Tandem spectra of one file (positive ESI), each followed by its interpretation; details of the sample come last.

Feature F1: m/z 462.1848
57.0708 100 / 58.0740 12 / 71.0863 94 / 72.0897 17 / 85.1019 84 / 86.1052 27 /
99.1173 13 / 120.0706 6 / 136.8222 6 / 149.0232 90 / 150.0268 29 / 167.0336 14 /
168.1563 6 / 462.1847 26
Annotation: Small ions: 99.1173 C7H15+, 85.1019 C6H13+. Retention 48.4 min.

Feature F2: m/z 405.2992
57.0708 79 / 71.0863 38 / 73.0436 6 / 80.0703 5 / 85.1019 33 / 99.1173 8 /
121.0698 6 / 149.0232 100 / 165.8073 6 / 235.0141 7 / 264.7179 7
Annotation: Ion C25H41O4+, likely [M+H]+ of C25H40O4; structure open. Likely class: Benzene and substituted derivatives. Retention 48.4 min.
Structure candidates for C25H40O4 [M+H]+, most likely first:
- 1-O-heptyl 2-O-(8-methylnonyl) benzene-1,2-dicarboxylate, CCCCCCCOC(=O)c1ccccc1C(=O)OCCCCCCCC(C)C (0.20)
- CC(C)CCCCCCCOC(=O)c1ccccc1C(=O)OCCCCC(C)C (in silico) (0.10)
- CC(C)CCCCCCOC(=O)c1ccccc1C(=O)OCCCCCC(C)C (0.05)
- CCCCCCCCCCOC(=O)c1ccccc1C(=O)OC(C(C)C)C(C)C (0.04)
- something else (0.61)
Assigned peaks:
- 57.0708 = C4H9+
- 71.0863 = C5H11+
- 85.1019 = C6H13+
- 99.1173 = C7H15+
- 149.0232 = C8H5O3+

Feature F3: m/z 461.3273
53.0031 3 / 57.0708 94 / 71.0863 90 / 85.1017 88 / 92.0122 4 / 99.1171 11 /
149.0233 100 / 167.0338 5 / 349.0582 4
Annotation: Small ions: 149.0233 C8H5O3+, 99.1171 C7H15+, 85.1017 C6H13+, 71.0863 C5H11+. Possible markers: 149.0233 (phthalate). Retention 48.7 min.

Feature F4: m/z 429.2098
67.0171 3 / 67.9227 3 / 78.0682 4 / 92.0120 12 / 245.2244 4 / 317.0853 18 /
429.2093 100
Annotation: Ion C20H38NaO4S2+, likely [M+Na]+ of C20H38O4S2; structure open. Another ion of the same compound would help confirm this. Retention 48.5 min.
Assigned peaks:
- 67.0171 = C4H3O+
- 317.0853 = C12H22NaO4S2+
- 429.2093 = C20H38NaO4S2+ (precursor)

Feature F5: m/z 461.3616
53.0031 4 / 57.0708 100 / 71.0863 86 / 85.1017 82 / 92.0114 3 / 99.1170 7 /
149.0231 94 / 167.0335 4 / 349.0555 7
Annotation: Tentatively CC(C)CCCCCCCCOC(=O)c1ccccc1C(=O)OCCCCCCCC(C)C or a related isomer (C29H48O4, [M+H]+). Retention 48.5 min.
Structure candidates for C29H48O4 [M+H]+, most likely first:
- CC(C)CCCCCCCCOC(=O)c1ccccc1C(=O)OCCCCCCCC(C)C (0.16)
- 1-O-decyl 2-O-undecyl benzene-1,2-dicarboxylate, CCCCCCCCCCCOC(=O)c1ccccc1C(=O)OCCCCCCCCCC (0.08)
- CC(C)CCCCCCCCCCOC(=O)c1ccccc1C(=O)OCCCCCC(C)C (0.05)
- 1-O-decyl 2-O-(9-methyldecyl) benzene-1,2-dicarboxylate, CCCCCCCCCCOC(=O)c1ccccc1C(=O)OCCCCCCCCC(C)C (0.04)
- 2-O-(8-methylnonyl) 1-O-undecyl benzene-1,2-dicarboxylate, CCCCCCCCCCCOC(=O)c1ccccc1C(=O)OCCCCCCCC(C)C (0.03)
- something else (0.64)
Assigned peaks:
- 57.0708 = C4H9+
- 71.0863 = C5H11+
- 85.1017 = C6H13+
- 99.1170 = C7H15+
- 149.0231 = C8H5O3+

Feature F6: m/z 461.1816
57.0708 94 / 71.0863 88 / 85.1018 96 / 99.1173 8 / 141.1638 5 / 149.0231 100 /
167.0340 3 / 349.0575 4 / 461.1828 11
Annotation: Small ions: 141.1638 C10H21+, 99.1173 C7H15+, 85.1018 C6H13+, 71.0863 C5H11+. Retention 48.7 min.

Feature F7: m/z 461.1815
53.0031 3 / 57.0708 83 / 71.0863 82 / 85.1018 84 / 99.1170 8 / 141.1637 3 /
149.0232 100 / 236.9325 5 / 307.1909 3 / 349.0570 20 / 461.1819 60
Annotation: Small ions: 99.1170 C7H15+, 85.1018 C6H13+, 71.0863 C5H11+. Retention 48.3 min.

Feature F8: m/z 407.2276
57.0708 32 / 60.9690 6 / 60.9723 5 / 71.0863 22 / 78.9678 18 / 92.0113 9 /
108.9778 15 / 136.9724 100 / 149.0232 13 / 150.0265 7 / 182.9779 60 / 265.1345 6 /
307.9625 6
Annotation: Ion C20H39O4S2+, likely [M+H]+ of C20H38O4S2; structure open. Retention 48.7 min.
Structure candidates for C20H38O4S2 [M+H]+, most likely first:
- CCCCC(CC)COC(=O)CSSCC(=O)OCC(CC)CCCC (0.40)
- CC(C)CCCCCOC(=O)CSSCC(=O)OCCCCCC(C)C (0.06)
- octyl 2-[(2-octoxy-2-oxoethyl)disulfanyl]acetate, CCCCCCCCOC(=O)CSSCC(=O)OCCCCCCCC (0.04)
- something else (0.50)
Assigned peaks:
- 57.0708 = C4H9+
- 71.0863 = C5H11+
- 78.9678 = CH3S2+
- 108.9778 = C2H5OS2+
- 136.9724 = C3H5O2S2+
- 182.9779 = C4H7O4S2+

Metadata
MS platform: Q Exactive
Study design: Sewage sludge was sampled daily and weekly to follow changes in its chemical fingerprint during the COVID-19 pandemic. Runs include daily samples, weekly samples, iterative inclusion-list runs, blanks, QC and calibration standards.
Material: sewage sludge
Method: iterative inclusion list acquisition
Dataset: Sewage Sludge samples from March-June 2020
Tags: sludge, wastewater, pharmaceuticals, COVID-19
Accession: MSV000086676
